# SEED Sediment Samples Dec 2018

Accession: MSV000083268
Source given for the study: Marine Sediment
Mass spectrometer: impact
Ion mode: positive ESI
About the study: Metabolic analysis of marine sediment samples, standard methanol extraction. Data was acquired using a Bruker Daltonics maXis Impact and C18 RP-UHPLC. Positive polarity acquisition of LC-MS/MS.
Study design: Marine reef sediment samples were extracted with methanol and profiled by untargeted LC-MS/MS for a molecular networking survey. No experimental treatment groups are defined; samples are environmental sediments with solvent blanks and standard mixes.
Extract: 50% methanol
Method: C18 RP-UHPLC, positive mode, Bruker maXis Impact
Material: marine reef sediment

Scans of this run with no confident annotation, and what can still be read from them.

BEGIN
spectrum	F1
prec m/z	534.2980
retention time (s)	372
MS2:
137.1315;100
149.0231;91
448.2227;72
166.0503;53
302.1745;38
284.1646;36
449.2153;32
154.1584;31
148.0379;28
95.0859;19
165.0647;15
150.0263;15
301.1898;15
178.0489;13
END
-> Fragments with one fitting formula: 154.1584 C10H20N+, 137.1315 C10H17+. No confident formula. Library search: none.

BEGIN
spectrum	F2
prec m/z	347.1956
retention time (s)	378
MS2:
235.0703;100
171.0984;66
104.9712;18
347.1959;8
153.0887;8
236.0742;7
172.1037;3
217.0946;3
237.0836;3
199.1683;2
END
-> Best ion formula, uncertain: C15H33NaO5P+. (p = 0.82).
Annotated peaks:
  347.1959 = C15H33NaO5P+ precursor
  235.0703 = C7H17NaO5P+
  153.0887 = C7H14NaO2+
  104.9712 = H3NaO3P+

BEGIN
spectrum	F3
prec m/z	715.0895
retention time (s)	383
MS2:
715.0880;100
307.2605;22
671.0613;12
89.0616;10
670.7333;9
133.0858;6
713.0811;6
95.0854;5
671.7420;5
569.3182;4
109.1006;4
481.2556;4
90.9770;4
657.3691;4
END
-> Fragments with one fitting formula: 133.0858 C6H13O3+, 109.1006 C8H13+, 95.0854 C7H11+. Possible markers: 133.0858 (polyethylene glycol unit). No confident formula. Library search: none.

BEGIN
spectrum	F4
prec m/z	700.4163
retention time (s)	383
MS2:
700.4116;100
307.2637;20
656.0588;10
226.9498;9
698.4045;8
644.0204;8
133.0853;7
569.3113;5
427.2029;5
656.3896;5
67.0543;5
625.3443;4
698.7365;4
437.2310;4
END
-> Fragments with one fitting formula: 133.0853 C6H13O3+, 67.0543 C5H7+. Possible markers: 133.0853 (polyethylene glycol unit). No confident formula. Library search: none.

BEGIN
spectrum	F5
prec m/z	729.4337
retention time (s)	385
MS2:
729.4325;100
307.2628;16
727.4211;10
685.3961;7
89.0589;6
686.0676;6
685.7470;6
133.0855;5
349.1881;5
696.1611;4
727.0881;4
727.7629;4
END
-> Fragments with one fitting formula: 133.0855 C6H13O3+, 89.0589 C4H9O2+. Possible markers: 133.0855 (polyethylene glycol unit), 89.0589 (polyethylene glycol unit). No confident formula. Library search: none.

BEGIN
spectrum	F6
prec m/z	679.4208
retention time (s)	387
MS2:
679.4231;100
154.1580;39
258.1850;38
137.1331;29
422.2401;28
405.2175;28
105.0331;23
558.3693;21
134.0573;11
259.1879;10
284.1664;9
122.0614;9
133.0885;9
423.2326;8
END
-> Ion C42H55N4O4+, likely [M+H]+ of C42H54N4O4; structure open. This scan alone may not settle the call. (p = 0.72).
Annotated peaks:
  679.4231 = C42H55N4O4+ precursor
  405.2175 = C28H27N3+•
  258.1850 = C17H24NO+
  154.1580 = C10H20N+
  105.0331 = C7H5O+

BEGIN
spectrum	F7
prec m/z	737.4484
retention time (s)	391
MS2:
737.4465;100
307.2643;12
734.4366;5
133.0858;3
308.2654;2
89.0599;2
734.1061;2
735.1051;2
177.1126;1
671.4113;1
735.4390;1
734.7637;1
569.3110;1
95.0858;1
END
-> Fragments with one fitting formula: 133.0858 C6H13O3+, 89.0599 C4H9O2+. Possible markers: 133.0858 (polyethylene glycol unit), 89.0599 (polyethylene glycol unit). No confident formula. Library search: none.

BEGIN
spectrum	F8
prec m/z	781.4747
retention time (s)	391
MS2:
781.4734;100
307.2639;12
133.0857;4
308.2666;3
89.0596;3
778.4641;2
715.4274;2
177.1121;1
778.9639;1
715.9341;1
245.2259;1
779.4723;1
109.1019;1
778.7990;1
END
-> Best ion formula, uncertain: C42H69O13+. This scan alone may not settle the call.

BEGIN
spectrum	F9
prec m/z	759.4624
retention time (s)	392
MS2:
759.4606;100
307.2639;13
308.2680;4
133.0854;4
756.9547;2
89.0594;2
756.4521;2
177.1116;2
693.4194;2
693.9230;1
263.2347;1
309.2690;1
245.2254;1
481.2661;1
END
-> Fragments with one fitting formula: 133.0854 C6H13O3+, 89.0594 C4H9O2+. Possible markers: 133.0854 (polyethylene glycol unit). No confident formula. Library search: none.

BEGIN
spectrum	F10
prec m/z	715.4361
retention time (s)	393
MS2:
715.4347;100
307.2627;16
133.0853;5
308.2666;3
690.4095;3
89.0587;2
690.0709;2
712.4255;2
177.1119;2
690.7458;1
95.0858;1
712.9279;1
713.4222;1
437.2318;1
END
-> Fragments with one fitting formula: 133.0853 C6H13O3+, 95.0858 C7H11+. Possible markers: 133.0853 (polyethylene glycol unit). No confident formula. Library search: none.

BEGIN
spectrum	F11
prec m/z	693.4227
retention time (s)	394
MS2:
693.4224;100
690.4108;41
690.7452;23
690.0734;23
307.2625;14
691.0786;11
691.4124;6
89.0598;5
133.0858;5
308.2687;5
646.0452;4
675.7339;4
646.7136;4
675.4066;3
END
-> Fragments with one fitting formula: 133.0858 C6H13O3+, 89.0598 C4H9O2+. No confident formula. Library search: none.

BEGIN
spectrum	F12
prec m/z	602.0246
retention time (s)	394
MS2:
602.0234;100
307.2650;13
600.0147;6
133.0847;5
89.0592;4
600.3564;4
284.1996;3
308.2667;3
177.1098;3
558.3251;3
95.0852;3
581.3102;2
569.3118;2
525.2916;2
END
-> Fragments with one fitting formula: 95.0852 C7H11+, 89.0592 C4H9O2+. Possible markers: 89.0592 (polyethylene glycol unit). No confident formula. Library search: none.

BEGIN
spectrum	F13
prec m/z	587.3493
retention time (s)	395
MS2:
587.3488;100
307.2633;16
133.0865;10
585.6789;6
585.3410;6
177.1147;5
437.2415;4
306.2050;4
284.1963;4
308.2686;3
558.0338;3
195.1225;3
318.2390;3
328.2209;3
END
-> No confident formula. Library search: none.

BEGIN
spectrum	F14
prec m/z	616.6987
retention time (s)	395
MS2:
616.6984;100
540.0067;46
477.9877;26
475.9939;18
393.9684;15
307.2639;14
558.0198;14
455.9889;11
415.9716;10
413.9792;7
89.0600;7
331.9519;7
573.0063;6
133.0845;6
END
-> Fragments with one fitting formula: 89.0600 C4H9O2+. Possible markers: 89.0600 (polyethylene glycol unit). No confident formula. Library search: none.

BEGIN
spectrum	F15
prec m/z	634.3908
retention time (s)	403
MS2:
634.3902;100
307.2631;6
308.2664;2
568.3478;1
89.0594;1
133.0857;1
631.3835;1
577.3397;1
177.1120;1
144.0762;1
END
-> Fragments with one fitting formula: 144.0762 C5H10N3O2+, 133.0857 C6H13O3+, 89.0594 C4H9O2+. Possible markers: 89.0594 (polyethylene glycol unit). No confident formula. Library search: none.
